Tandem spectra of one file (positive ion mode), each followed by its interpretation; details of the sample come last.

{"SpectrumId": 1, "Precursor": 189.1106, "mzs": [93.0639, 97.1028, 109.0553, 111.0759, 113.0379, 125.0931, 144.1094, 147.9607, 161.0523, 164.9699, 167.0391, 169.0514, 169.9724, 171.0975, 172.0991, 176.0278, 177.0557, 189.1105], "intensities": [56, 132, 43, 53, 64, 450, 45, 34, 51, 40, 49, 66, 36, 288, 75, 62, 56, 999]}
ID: Composition C9H17O4+; not identified further. This scan alone may not settle the call. Retention time: 2.8 min.

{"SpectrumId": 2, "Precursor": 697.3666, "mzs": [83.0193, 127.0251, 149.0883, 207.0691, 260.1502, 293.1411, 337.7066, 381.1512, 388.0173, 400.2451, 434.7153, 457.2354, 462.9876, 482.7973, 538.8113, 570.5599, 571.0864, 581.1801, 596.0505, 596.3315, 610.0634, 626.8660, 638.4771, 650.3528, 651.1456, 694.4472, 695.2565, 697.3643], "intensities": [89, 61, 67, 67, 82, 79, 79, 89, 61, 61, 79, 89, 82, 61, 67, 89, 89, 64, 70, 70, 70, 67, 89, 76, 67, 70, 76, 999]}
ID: Ion formula probably C30H58NaO16+. This ion alone may not settle the call. Retention time: 2.7 min.

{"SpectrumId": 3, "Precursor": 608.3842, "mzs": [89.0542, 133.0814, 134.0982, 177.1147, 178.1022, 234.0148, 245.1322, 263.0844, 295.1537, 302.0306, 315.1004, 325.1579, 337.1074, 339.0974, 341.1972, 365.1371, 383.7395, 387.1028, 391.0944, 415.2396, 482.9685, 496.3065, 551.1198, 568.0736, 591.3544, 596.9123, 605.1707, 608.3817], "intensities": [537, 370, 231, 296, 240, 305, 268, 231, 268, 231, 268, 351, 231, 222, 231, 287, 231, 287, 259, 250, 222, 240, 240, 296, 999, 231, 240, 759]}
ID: Composition C26H58NO14+; not identified further. This scan alone may not settle the call. Much of the strong signal is not assigned to this ion. Retention time: 2.6 min.

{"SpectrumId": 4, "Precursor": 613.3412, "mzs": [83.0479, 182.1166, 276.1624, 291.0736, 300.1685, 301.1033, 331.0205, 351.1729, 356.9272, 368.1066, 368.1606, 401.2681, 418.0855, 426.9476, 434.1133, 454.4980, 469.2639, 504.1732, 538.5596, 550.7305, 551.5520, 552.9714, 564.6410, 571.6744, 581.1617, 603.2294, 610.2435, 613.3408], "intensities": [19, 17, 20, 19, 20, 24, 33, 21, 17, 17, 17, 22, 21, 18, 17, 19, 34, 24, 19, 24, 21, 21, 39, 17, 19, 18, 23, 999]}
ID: Ion formula probably C26H54NaO14+. This ion alone may not settle the call. Retention time: 2.7 min.

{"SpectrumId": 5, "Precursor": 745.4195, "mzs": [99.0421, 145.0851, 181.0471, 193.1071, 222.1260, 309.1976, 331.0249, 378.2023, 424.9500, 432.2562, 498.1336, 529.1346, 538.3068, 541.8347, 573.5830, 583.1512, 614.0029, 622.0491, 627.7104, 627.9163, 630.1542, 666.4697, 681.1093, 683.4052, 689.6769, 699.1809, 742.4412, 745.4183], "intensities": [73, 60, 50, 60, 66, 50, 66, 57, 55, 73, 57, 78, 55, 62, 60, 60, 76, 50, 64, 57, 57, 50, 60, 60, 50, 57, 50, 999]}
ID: Composition C32H66NaO17+; not identified further. This ion alone may not settle the call. Retention time: 2.8 min.

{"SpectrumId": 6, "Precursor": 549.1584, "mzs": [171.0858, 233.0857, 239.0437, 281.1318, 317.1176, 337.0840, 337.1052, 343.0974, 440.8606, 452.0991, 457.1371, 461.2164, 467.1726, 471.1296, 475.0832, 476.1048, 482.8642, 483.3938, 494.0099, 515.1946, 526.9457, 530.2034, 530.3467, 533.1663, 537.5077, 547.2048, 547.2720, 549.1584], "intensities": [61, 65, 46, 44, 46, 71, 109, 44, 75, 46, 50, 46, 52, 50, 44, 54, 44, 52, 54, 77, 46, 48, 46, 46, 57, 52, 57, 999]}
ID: Ion formula probably C24H30NaO13+. This ion alone may not settle the call. Retention time: 2.9 min.

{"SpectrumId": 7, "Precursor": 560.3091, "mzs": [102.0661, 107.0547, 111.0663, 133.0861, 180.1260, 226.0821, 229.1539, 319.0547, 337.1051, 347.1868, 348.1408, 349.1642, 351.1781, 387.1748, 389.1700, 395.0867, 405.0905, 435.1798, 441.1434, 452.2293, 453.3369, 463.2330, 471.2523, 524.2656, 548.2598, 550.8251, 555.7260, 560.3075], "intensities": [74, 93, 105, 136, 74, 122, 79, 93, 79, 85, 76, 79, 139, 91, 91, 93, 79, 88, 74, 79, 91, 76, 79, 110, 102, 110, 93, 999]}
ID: Ion formula probably C27H46NO11+. This scan alone may not settle the call. Retention time: 3.0 min.

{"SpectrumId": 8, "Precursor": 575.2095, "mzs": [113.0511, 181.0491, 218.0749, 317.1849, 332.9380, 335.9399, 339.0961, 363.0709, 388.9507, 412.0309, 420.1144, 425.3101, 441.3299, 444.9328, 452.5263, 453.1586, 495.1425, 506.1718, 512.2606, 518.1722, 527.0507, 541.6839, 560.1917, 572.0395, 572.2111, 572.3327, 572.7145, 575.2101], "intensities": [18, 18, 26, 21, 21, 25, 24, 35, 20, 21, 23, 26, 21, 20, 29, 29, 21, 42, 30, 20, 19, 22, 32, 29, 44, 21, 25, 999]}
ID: Ion formula probably C27H36NaO12+. This scan alone may not settle the call. Retention time: 2.6 min.

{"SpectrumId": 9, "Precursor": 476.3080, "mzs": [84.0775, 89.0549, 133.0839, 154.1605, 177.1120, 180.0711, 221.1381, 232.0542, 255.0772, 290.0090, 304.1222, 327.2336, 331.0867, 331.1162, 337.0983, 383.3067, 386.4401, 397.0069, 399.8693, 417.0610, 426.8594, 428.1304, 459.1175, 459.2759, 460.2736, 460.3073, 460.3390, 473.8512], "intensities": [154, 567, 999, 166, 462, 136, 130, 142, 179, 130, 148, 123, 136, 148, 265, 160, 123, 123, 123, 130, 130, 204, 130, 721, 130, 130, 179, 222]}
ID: [M+NH4]+ of C20H42O11; best candidate, uncertain: decaethylene glycol, OCCOCCOCCOCCOCCOCCOCCOCCOCCOCCO. Retention time: 2.5 min.

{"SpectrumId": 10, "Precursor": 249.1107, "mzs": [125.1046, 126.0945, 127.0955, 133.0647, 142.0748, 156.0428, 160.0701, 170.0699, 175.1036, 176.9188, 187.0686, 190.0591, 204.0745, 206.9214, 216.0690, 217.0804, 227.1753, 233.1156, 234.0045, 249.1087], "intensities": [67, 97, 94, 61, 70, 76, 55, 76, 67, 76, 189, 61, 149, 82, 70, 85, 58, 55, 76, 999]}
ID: Composition C14H17O4+; not identified further. This scan alone may not settle the call. Retention time: 2.6 min.

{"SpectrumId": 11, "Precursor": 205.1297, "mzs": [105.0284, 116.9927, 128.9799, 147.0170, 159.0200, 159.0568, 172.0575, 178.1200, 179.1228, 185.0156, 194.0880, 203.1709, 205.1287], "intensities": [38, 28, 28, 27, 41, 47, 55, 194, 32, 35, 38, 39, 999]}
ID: Composition C10H18N2NaO+; not identified further. This scan alone may not settle the call. Retention time: 3.0 min.

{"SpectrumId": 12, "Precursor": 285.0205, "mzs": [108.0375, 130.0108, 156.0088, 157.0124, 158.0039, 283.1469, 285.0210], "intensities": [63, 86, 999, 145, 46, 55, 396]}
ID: [M+H]+ of C10H9ClN4O2S; best candidate, uncertain: Sulfachloropyridazine, Nc1ccc(S(=O)(=O)Nc2ccc(Cl)nn2)cc1. Retention time: 2.6 min.
Chance of each structure for C10H9ClN4O2S [M+H]+: Sulfachloropyridazine, Nc1ccc(S(=O)(=O)Nc2ccc(Cl)nn2)cc1 (63%) | other (37%)

{"SpectrumId": 13, "Precursor": 653.3382, "mzs": [151.0362, 181.0548, 232.9585, 233.1587, 249.1117, 295.0149, 311.0794, 337.1034, 338.1104, 338.7212, 367.2063, 369.1424, 401.1599, 496.1119, 497.0915, 519.1624, 533.0204, 540.8338, 548.9458, 583.3415, 593.0900, 595.0414, 598.1316, 605.2083, 622.0271, 625.1465, 629.9695, 653.3336], "intensities": [34, 51, 34, 46, 37, 35, 46, 999, 157, 40, 34, 53, 45, 50, 59, 34, 75, 38, 40, 38, 35, 35, 38, 67, 54, 34, 37, 639], "label": ["", "", "", "", "", "", "", "", "", "", "", "", "C15H29O12+", "", "", "", "", "", "", "", "", "", "", "", "", "", "", "C28H54NaO15+ (precursor)"]}
ID: Likely formula C28H54O15 ([M+Na]+, ion C28H54NaO15+). This ion alone may not settle the call. Retention time: 2.6 min.

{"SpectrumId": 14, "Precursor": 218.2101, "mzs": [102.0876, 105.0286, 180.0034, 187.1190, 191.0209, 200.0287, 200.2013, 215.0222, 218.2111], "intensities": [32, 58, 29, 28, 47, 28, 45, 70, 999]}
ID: Composition C12H28NO2+; not identified further. This scan alone may not settle the call. Retention time: 2.9 min.

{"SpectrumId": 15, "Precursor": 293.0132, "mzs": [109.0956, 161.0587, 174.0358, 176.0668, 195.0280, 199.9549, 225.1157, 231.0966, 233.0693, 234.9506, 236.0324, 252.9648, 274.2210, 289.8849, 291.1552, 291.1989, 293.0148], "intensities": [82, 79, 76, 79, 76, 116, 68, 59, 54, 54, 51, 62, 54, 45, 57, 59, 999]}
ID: Composition C9H10N4NaO2S2+; not identified further. This ion alone may not settle the call. Retention time: 2.4 min.

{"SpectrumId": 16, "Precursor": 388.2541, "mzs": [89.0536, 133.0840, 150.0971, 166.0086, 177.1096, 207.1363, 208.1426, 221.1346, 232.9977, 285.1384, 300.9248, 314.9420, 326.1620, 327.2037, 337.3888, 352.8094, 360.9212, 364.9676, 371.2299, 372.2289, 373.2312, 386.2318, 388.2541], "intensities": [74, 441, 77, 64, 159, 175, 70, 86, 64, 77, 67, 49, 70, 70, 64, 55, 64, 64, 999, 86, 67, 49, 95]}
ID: Ion formula probably C16H38NO9+. This ion alone may not settle the call. Retention time: 2.4 min.

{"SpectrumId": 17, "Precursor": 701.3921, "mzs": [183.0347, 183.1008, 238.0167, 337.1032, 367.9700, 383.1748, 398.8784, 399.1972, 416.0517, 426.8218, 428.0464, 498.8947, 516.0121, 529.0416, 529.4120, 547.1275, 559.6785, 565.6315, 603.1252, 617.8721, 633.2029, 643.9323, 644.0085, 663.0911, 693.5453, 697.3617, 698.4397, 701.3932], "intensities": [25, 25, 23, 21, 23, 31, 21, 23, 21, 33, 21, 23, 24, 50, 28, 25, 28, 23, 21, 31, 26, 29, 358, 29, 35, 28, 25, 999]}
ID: Composition C30H62NaO16+; not identified further. This ion alone may not settle the call. Retention time: 2.7 min.

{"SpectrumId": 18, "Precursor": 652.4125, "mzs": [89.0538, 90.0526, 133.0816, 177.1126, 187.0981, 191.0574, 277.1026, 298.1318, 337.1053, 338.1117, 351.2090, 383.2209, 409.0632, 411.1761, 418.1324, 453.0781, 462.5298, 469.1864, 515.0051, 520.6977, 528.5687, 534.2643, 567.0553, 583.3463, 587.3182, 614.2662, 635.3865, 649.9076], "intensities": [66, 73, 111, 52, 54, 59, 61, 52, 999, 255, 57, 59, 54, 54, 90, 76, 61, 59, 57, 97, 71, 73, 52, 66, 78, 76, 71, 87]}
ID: Ion formula probably C28H62NO15+. This scan alone may not settle the call. Retention time: 2.7 min.

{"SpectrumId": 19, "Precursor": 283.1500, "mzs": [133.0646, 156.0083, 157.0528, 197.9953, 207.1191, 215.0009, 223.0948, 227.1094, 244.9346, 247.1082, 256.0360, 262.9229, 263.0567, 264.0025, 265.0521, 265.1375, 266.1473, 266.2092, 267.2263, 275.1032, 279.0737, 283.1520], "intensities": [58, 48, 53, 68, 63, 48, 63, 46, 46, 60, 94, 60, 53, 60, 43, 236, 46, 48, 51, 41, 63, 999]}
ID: Ion formula probably C13H24NaO5+. This scan alone may not settle the call. Retention time: 2.4 min.

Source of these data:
Organism or sample type: Homo sapiens
Acquired on: maXis
Clinical group: healthy
Material: feces
Title: DrugMetabolism
